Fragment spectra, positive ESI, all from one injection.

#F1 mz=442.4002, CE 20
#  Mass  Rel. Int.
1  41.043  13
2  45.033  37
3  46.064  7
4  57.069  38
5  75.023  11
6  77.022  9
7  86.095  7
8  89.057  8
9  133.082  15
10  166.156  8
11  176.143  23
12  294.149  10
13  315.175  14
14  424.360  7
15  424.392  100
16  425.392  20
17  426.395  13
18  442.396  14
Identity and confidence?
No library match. Formula candidates: C30H52NO+ (score 0.90, explains 53%). If right, neutral C30H51NO, [M+H]+. Under C30H52NO+: main product ions: 424.392 C30H50N+, 176.143 C12H18N+, 86.095 C5H12N+, 57.069 C4H9+, 46.064 C2H8N+, 45.033 C2H5O+. Precursor loses H2O to 424.392. Elutes at 16.0 min.

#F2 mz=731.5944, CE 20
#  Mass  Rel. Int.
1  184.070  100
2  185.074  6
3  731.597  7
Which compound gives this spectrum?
Composition C41H84N2O6P+; not identified further. Class: Sphingolipids. A better scan would help confirm this. Elutes at 16.0 min.
Annotated peaks: 731.597: C41H84N2O6P+ precursor; 184.070: C5H15NO4P+

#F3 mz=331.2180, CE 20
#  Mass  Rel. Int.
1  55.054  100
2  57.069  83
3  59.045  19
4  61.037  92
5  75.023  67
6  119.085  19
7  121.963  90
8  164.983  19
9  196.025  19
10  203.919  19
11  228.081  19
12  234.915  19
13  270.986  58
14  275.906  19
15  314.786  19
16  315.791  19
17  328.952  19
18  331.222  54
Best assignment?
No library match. Formula: undetermined. By mass alone: 57.069 C4H9+, 55.054 C4H7+. Elutes at 16.0 min.

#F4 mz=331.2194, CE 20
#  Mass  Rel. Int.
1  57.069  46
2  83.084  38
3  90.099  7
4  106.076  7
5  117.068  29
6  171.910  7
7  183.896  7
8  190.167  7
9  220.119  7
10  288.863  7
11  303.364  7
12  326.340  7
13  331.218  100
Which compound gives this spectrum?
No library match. Formula candidates: C16H31N2O5+ (score 0.35, explains 63%); C19H32NaO3+ (score 0.09, explains 57%). By mass alone: 83.084 C6H11+, 57.069 C4H9+. Elutes at 16.0 min.

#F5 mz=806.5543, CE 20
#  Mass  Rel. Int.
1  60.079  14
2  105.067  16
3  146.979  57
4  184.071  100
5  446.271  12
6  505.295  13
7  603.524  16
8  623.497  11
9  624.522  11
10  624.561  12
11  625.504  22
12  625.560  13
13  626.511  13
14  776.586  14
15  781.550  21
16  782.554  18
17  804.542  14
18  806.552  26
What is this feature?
Ion C46H81NO8P+, likely [M+H]+ of C46H80NO8P; structure open. Class: Glycerophospholipids. A better scan would help confirm this. Elutes at 16.0 min.
Annotated peaks: 505.295: C25H46O8P+; 184.071: C5H15NO4P+; 105.067: C8H9+; 60.079: C3H10N+

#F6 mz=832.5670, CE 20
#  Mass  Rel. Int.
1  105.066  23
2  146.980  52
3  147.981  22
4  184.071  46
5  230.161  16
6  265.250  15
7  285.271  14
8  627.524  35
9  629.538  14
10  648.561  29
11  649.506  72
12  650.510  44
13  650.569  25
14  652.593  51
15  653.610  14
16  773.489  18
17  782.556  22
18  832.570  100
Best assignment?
A weak lead: PC O-38:5;O, C46H84NO8P, [M+Na]+. A better scan would help confirm this. Elutes at 16.0 min.
Annotated peaks: 832.570: C46H84NNaO8P+ precursor; 146.980: C2H5NaO4P+

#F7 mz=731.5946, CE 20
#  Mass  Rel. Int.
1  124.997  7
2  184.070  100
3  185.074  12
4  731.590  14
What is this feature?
Composition C41H84N2O6P+; not identified further. Class: Sphingolipids. A better scan would help confirm this. Elutes at 16.0 min.
Annotated peaks: 184.070: C5H15NO4P+; 124.997: C4HN2O3+

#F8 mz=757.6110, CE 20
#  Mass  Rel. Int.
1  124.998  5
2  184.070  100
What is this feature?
Composition C43H86N2O6P+; not identified further. Elutes at 16.0 min.

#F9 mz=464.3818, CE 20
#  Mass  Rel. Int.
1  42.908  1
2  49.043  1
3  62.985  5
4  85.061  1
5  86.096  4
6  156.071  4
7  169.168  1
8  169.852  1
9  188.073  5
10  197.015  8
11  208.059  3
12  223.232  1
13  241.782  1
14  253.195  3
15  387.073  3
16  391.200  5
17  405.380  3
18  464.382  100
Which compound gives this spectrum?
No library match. Formula: undetermined. By mass alone: 169.168 C10H21N2+, 86.096 C5H12N+. Elutes at 16.0 min.

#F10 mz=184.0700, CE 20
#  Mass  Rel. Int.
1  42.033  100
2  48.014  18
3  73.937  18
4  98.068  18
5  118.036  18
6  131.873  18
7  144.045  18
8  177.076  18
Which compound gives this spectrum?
Best ion formula, uncertain: C5H15NO4P+. May be an in-source fragment. Much of the strong signal is not assigned to this ion. Elutes at 16.1 min.

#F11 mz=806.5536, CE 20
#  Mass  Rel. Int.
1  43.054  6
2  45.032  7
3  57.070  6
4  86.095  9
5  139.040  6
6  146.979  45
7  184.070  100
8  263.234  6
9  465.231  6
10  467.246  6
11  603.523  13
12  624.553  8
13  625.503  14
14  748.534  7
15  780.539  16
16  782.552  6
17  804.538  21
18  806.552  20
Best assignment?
A weak lead: PC 38:7, C46H78NO8P, [M+H]+. What was isolated is the M+2 isotope of that ion. Elutes at 16.1 min.

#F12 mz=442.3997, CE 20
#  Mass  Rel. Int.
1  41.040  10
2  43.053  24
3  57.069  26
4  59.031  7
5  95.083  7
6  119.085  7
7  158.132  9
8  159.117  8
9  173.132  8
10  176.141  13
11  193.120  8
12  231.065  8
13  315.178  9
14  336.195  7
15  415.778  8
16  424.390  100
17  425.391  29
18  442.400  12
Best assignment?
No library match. Formula candidates: C30H52NO+ (score 0.86, explains 61%); C25H52N3O3+ (score 0.10, explains 73%). If right, neutral C30H51NO, [M+H]+. Under C30H52NO+: fragments: 424.390 C30H50N+, 176.141 C12H18N+, 173.132 C13H17+, 159.117 C12H15+, 119.085 C9H11+, 95.083 C7H11+, 57.069 C4H9+, 43.053 C3H7+, 41.040 C3H5+. Precursor loses H2O to 424.390. Elutes at 16.0 min.

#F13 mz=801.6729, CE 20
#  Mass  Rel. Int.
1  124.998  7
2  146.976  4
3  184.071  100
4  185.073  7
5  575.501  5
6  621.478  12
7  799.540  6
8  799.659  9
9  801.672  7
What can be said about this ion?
Ion C46H94N2O6P+, likely [M+H]+ of C46H93N2O6P; structure open. Elutes at 16.0 min.
Annotated peaks: 801.672: C46H94N2O6P+ precursor; 184.071: C5H15NO4P+

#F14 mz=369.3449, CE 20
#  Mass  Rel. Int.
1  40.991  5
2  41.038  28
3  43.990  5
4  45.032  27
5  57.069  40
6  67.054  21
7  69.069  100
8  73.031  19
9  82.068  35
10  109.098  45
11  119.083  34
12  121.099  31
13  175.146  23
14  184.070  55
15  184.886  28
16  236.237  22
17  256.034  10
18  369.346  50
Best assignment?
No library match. Formula: undetermined. By mass alone: 69.069 C5H9+, 57.069 C4H9+, 45.032 C2H5O+, 41.038 C3H5+. Elutes at 16.0 min.

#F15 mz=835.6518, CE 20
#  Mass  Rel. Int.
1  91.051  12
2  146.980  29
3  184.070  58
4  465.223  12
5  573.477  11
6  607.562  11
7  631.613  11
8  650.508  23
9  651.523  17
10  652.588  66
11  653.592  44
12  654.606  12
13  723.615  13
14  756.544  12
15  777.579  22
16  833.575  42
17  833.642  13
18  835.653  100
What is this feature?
Best ion formula, uncertain: C47H93N2NaO6P+. A better scan would help confirm this. Elutes at 16.0 min.

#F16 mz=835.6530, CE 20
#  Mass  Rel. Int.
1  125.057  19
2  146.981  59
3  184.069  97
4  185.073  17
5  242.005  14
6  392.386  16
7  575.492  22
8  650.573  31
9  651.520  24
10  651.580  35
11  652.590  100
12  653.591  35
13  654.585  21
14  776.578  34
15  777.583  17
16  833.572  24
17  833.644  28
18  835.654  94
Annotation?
Best ion formula, uncertain: C47H93N2NaO6P+. A better scan would help confirm this. Elutes at 16.0 min.

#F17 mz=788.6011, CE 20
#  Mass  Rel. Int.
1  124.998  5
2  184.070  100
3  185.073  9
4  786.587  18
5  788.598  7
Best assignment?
Composition C44H85NO8P+; not identified further. Class: Glycerophospholipids. What was isolated is the M+2 isotope of that ion. The spectrum may be mixed. Elutes at 15.9 min.

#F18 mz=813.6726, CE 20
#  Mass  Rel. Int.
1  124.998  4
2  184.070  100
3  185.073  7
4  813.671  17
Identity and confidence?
Composition C47H94N2O6P+; not identified further. A better scan would help confirm this. Elutes at 16.0 min.

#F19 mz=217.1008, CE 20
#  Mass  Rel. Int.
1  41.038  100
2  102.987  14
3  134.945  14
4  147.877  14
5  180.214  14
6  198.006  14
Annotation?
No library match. Formula candidates: C17H13+ (score 0.13, explains 35%). By mass alone: 41.038 C3H5+. Elutes at 16.1 min.

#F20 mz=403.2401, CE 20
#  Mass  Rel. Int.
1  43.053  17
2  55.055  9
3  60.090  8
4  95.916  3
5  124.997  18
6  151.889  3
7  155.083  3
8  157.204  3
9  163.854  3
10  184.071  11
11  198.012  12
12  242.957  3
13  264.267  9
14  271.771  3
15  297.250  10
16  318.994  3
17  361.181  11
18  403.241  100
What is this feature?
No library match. Formula: undetermined. By mass alone: 55.055 C4H7+, 43.053 C3H7+. Elutes at 16.1 min.

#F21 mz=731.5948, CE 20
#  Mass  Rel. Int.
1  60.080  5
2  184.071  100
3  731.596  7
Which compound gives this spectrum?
Composition C41H84N2O6P+; not identified further. A better scan would help confirm this. Elutes at 16.1 min.
Annotated peaks: 731.596: C41H84N2O6P+ precursor; 184.071: C5H15NO4P+; 60.080: C3H10N+

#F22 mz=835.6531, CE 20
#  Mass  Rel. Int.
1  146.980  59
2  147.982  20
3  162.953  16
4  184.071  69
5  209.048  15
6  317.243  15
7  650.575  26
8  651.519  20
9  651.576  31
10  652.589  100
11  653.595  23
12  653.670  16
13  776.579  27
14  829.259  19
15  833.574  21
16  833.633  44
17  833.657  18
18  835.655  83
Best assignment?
Best ion formula, uncertain: C47H93N2NaO6P+. A better scan would help confirm this. Elutes at 16.0 min.
Annotated peaks: 835.655: C47H93N2NaO6P+ precursor; 162.953: C2N2O5P+

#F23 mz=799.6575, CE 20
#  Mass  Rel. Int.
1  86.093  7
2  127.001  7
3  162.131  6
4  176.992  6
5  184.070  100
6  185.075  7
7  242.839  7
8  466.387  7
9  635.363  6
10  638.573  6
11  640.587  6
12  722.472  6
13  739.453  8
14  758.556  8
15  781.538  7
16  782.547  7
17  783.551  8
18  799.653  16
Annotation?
Probably SM 41:2;O2, C46H91N2O6P, as [M+H]+. Elutes at 16.1 min.
Annotated peaks: 184.070: C5H15NO4P+; 176.992: C5H6O5P+

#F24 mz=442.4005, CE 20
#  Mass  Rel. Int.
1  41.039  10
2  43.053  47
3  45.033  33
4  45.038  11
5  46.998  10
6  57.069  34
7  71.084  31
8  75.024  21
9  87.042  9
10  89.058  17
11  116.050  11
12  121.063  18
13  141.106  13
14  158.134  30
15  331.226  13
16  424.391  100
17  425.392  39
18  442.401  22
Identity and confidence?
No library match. Formula: undetermined. Precursor loses H2O to 424.391. By mass alone: 89.058 C4H9O2+, 87.042 C4H7O2+, 71.084 C5H11+, 57.069 C4H9+, 45.033 C2H5O+, 43.053 C3H7+, 41.039 C3H5+. Elutes at 16.0 min.

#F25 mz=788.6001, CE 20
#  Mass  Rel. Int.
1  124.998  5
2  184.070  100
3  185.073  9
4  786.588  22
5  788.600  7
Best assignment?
Best ion formula, uncertain: C44H85NO8P+. Class: Glycerophospholipids. What was isolated is the M+2 isotope of that ion. Elutes at 15.9 min.

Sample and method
Organism or sample type: Homo sapiens
Instrument: Bruker TIMS tof MS
Sample metadata: material: urine; extract: untreated raw urine; sample source: Urine; chromatography: Reversed phase; Bruker Intensity Solo 1.8 C18-2 (2.1 × 100 mm 1.8 μm 90 Å)
Project: Evaluation of FASP protocol for a mass spectrometry based multiomics analysis of urine sample
